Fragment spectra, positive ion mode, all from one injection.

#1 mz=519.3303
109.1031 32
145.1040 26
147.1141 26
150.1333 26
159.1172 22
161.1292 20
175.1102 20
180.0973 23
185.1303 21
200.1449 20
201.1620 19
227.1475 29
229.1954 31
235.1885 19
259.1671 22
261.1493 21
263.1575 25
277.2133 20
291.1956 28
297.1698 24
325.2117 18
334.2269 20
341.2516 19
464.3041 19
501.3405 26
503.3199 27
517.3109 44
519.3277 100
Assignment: Ion formula probably C30H47O7+. Much of the strong signal is not assigned to this ion. Eluted at 526 s.

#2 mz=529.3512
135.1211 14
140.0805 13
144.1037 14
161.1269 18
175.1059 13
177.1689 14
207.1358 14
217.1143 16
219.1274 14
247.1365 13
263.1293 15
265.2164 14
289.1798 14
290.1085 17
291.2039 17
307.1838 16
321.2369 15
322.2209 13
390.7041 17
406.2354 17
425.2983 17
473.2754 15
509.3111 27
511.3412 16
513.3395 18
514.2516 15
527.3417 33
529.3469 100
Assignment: Ion formula probably C30H50NaO6+. This spectrum alone may not be enough to confirm it. Much of the strong signal is not assigned to this ion. Eluted at 586 s.

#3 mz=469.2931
98.0646 7
98.9836 55 H4O4P+
134.0603 6
137.1355 8
148.1162 6
155.0104 100 C3H8O5P+
156.0147 9
161.1308 7
165.1271 8 C11H17O+
173.0198 19 C3H10O6P+
173.0629 7
177.0818 7
181.1625 7
206.0846 7
215.1480 6
217.1507 10
221.1538 9 C14H21O2+
229.0452 16 C6H14O7P+
261.2271 7
271.2127 7
280.9124 6
292.2384 8
315.1313 7
322.8671 6
323.2744 6
345.2400 7
355.2841 7 C21H39O4+ loss of CH7O4P
368.3127 7
Assignment: Ion formula probably C22H46O8P+. Estimated probability 0.54. Eluted at 586 s.

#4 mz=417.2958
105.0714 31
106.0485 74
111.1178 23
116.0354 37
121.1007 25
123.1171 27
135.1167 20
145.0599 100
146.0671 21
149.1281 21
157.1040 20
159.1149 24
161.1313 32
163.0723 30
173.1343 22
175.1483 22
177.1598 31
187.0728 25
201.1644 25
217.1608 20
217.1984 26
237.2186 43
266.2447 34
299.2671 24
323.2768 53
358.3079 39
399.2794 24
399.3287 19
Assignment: Ion formula probably C21H41N2O6+. A better scan would help confirm this. Eluted at 529 s.

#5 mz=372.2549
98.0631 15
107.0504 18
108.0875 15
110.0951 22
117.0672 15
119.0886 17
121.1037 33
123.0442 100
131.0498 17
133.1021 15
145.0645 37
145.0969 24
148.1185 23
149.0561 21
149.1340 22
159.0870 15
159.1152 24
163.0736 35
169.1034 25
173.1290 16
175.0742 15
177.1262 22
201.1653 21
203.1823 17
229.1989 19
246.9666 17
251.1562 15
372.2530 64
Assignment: Ion formula probably C23H34NO3+. A better scan would help confirm this. Much of the strong signal is not assigned to this ion. Eluted at 539 s.

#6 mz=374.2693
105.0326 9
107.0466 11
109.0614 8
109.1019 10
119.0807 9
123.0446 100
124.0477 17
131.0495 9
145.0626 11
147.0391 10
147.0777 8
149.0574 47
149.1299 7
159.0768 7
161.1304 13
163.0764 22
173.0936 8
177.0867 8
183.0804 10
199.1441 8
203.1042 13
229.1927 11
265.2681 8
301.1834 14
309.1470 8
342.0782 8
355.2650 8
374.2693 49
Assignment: Ion formula probably C23H36NO3+. Eluted at 552 s.

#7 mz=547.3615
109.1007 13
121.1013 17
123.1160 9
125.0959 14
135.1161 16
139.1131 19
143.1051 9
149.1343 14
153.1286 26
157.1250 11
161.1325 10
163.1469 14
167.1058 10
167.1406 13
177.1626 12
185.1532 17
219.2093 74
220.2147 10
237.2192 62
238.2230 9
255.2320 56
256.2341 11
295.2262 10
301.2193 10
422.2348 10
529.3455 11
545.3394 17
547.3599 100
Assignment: Low-mass fragments fit 161.1325 C12H17+, 121.1013 C9H13+, 109.1007 C8H13+. Eluted at 547 s.

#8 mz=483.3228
95.0876 6
105.0677 5
107.0856 9 C8H11+
121.0998 7 C9H13+
145.1013 5 C11H13+
147.0825 9
147.1150 4
157.0983 6
159.0911 4 C10H11N2+
162.1354 5
165.0923 6
180.1074 5
187.1507 6
201.1267 5 C14H17O+
300.2039 4
303.2303 5 C20H31O2+ loss of C9H12N2O2
345.2731 4 C18H37N2O4+ loss of C11H6
405.2816 5
419.3098 8
420.3022 5
421.3205 9 C28H41N2O+ loss of CH2O3
423.2896 6 C28H39O3+ loss of CH4N2O
441.3140 11 C27H41N2O3+ loss of C2H2O
442.3088 4
448.2983 5
465.3095 42 C29H41N2O3+ loss of H2O
466.3155 18
483.3215 100 C29H43N2O4+ (precursor)
Assignment: Ion formula probably C29H43N2O4+. Estimated probability 0.54. Eluted at 550 s.

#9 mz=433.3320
107.0842 5 C8H11+
121.0979 4
125.0966 5 C8H13O+
133.1023 4
135.1161 5 C10H15+
137.0623 4
143.0868 9
145.1007 7 C11H13+
147.1154 14 C11H15+
148.1227 5
149.1303 5
159.1166 6 C12H15+
161.0971 4 C11H13O+
161.1321 6 C12H17+
171.1138 5
173.1326 14 C13H17+
177.0896 6 C11H13O2+
183.1134 4
185.1337 4 C14H17+
199.1512 4
251.1734 4
253.1955 58
254.1971 11
255.2147 5
271.2056 100 C19H27O+ loss of C8H18O3
272.2084 24
289.2159 14 C19H29O2+ loss of C8H16O2
433.3345 5 C27H45O4+ (precursor)
Assignment: [M+H]+ of C27H44O4; a weak lead is Gitogenin, CC1CCC2(OC1)OC1CC3C4CCC5CC(O)C(O)CC5(C)C4CCC3(C)C1C2C or something close to it. Estimated probability 0.51. Eluted at 589 s.
Chance of each structure for C27H44O4 [M+H]+: Gitogenin, CC1CCC2(OC1)OC1CC3C4CCC5CC(O)C(O)CC5(C)C4CCC3(C)C1C2C: 0.39; Rockogenin, CC1CCC2(OC1)OC1CC3C4CCC5CC(O)CCC5(C)C4CC(O)C3(C)C1C2C: 0.07; Chlorogenin, CC1CCC2(OC1)OC1CC3C4CC(O)C5CC(O)CCC5(C)C4CCC3(C)C1C2C: 0.05; 5beta-spirostan-1beta,3alpha-diol, CC1CCC2(OC1)OC1CC3C4CCC5CC(O)CC(O)C5(C)C4CCC3(C)C1C2C: 0.04; something else: 0.45

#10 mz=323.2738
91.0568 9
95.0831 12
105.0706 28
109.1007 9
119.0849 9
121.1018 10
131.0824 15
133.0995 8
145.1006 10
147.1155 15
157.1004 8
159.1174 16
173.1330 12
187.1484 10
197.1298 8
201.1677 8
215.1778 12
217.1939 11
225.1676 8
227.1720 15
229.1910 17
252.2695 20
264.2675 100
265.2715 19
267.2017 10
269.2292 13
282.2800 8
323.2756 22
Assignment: Ion formula probably C24H35+. A better scan would help confirm this. Much of the strong signal is not assigned to this ion. Eluted at 598 s.

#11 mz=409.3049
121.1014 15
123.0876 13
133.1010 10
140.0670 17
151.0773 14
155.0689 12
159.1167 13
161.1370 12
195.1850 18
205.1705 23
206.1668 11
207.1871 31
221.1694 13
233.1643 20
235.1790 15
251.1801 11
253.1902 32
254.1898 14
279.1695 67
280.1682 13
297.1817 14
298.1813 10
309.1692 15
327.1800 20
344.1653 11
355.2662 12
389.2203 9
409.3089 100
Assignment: Low-mass fragments fit 159.1167 C12H15+, 133.1010 C10H13+, 121.1014 C9H13+. Eluted at 568 s.

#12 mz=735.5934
109.1029 8
121.1023 11 C9H13+
135.1163 16 C10H15+
149.1330 21 C11H17+
151.1124 6 C10H15O+
151.1465 7
163.1448 16
177.1261 6 C12H17O+
177.1649 11 C13H21+
181.1241 13
183.1395 7
195.1379 19 C12H19O2+
205.1935 6 C15H25+
209.1530 11 C13H21O2+
217.1922 7
221.1568 6
223.1726 9
235.1677 9 C15H23O2+
245.2248 7 C18H29+
249.1847 11 C16H25O2+
263.2003 7 C17H27O2+
277.2198 8
323.2728 23 C24H35+
324.2754 9
341.2827 27 C24H37O+
359.2946 100 C24H39O2+
360.2949 37
361.2984 7
Assignment: [M+H]+ of C48H78O5; a weak lead is CC(CCC(=O)OC1CCC2(C)C(CCC3C2CCC2(C)C(C(C)CCC(=O)O)CCC32)C1)C1CCC2C3CCC4CC(O)CCC4(C)C3CCC12C or something close to it. Estimated probability 0.51. Eluted at 597 s.
Chance of each structure for C48H78O5 [M+H]+: CC(CCC(=O)OC1CCC2(C)C(CCC3C2CCC2(C)C(C(C)CCC(=O)O)CCC32)C1)C1CCC2C3CCC4CC(O)CCC4(C)C3CCC12C: 0.25; CC(CCC(=O)OC(=O)CCC(C)C1CCC2C3CCC4CC(O)CCC4(C)C3CCC12C)C1CCC2C3CCC4CC(O)CCC4(C)C3CCC12C: 0.04; something else: 0.71

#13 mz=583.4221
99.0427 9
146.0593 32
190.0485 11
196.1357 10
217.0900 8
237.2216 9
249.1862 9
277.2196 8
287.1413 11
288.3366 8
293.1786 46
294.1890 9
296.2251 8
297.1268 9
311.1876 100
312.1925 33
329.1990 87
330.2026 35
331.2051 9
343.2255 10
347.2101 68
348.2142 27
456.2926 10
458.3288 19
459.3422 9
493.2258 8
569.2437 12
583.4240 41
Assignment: Unknown. Eluted at 545 s.

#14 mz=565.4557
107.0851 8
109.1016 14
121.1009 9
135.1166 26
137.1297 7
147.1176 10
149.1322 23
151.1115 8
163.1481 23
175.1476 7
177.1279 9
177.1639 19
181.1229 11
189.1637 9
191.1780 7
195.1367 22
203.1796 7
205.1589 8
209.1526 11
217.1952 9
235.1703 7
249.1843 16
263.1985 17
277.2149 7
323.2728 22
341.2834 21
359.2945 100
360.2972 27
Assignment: Low-mass fragments fit 163.1481 C12H19+, 149.1322 C11H17+, 147.1176 C11H15+, 135.1166 C10H15+, 121.1009 C9H13+, 109.1016 C8H13+, 107.0851 C8H11+. Eluted at 595 s.

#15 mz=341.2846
107.0847 26 C8H11+
109.1007 23 C8H13+
119.0843 32 C9H11+
121.1003 22 C9H13+
123.1175 20 C9H15+
131.0834 28
133.1008 49 C10H13+
135.1190 29
145.1015 47 C11H13+ loss of C13H24O
147.1163 40 C11H15+ loss of C13H22O
158.1095 21
159.1160 40 C12H15+ loss of C12H22O
161.1317 33 C12H17+ loss of C12H20O
173.1315 34 C13H17+ loss of C11H20O
187.1485 38 C14H19+ loss of C10H18O
199.1450 34
201.1607 32
213.1630 51 C16H21+ loss of C8H16O
214.1673 23
215.1791 27 C16H23+ loss of C8H14O
227.1772 38
229.1915 36
241.1947 46 C18H25+ loss of C6H12O
253.1955 21 C19H25+ loss of C5H12O
264.2704 39
323.2714 100 C24H35+ loss of H2O
324.2783 22
341.2855 30 C24H37O+ (precursor)
Assignment: Likely formula C24H40O3 ([M+H-2H2O]+, ion C24H37O+). Estimated probability 0.82. Eluted at 596 s.
Chance of each structure for C24H40O3 [M+H-2H2O]+: CC(CCCO)C1CCC2=C3CCC4CC(O)CCC4(C)C3CC(O)C21C: 0.30; CC(CCC=O)C1CCC2C3C(O)CC4CCCCC4(C)C3CC(O)C12C: 0.16; C=CCC(C)C1CCC2C3C(O)CC4CC(O)CCC4(C)C3CC(O)C12C (in silico): 0.08; something else: 0.46

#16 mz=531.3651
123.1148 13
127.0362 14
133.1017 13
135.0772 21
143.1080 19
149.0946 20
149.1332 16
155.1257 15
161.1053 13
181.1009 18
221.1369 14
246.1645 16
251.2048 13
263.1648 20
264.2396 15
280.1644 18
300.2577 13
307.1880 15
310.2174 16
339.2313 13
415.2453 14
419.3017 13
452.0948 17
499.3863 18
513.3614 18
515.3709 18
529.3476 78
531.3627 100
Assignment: Ion formula probably C30H52NaO6+. Eluted at 605 s.

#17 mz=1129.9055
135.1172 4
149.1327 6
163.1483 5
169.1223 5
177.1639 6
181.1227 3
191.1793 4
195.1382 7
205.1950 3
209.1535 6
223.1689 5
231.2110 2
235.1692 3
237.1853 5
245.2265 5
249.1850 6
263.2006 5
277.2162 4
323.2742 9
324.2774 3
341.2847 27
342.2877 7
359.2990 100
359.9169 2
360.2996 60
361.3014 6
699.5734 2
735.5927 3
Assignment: Low-mass fragments fit 163.1483 C12H19+, 149.1327 C11H17+. Eluted at 594 s.

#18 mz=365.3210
129.0711 14
141.0687 14 C11H9+
143.0849 37 C11H11+
145.1012 21 C11H13+
155.0857 41 C12H11+
159.1142 14
169.1000 59 C13H13+ loss of C14H28
170.1084 76
171.1160 61 C13H15+ loss of C14H26
182.1087 21
183.1167 37 C14H15+ loss of C13H26
184.1260 17
185.1341 16
195.1123 12
196.1246 50
197.1341 33
210.1424 20
211.1484 100 C16H19+ loss of C11H22
212.1522 23
237.1635 25 C18H21+ loss of C9H20
252.1861 57
253.1941 35 C19H25+ loss of C8H16
283.2414 78 C21H31+ loss of C6H10
297.2589 27 C22H33+ loss of C5H8
298.2563 14
309.2588 29 C23H33+ loss of C4H8
324.2711 13
365.3205 48 C27H41+ (precursor)
Assignment: Ion formula probably C27H41+. Estimated probability 0.75. Eluted at 560 s.
Chance of each structure: Cc1cc2c(c3c1C(C(C)CCCC(C)C)CC3)CCC1CC(O)CCC21C as [M+H-H2O]+: 0.09; Cc1c2c(cc3c1CCC1(C)C3CCC1C(C)CCCC(C)C)C=CCC2 as [M+H]+: 0.05; something else: 0.86

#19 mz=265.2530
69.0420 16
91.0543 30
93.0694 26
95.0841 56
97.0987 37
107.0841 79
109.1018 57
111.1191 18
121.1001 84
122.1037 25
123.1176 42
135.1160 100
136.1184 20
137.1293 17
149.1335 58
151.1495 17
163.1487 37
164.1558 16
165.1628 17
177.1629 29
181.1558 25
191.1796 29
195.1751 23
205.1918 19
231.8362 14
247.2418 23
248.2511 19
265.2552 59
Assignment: Losses from the precursor: H2O to 247.2418. Formula candidates: C18H33O+ (80% of fragment height). If C18H33O+: peaks explained: 247.2418 C18H31+, 195.1751 C13H23O+, 191.1796 C14H23+, 177.1629 C13H21+, 165.1628 C12H21+, 163.1487 C12H19+, 149.1335 C11H17+, 135.1160 C10H15+, 123.1176 C9H15+, 121.1001 C9H13+, 109.1018 C8H13+, 107.0841 C8H11+, 95.0841 C7H11+, 93.0694 C7H9+, 91.0543 C7H7+. Eluted at 617 s.

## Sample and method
Listed for the study as a whole: Homo sapiens, Rattus norvegicus
Mass spectrometer: maXis
Preparation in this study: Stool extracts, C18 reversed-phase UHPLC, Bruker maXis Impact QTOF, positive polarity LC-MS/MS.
This injection: method: C18 RP-UHPLC, positive mode, Bruker maXis Impact; material: stool
Project: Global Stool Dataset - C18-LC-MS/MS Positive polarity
Tags: Stool
MassIVE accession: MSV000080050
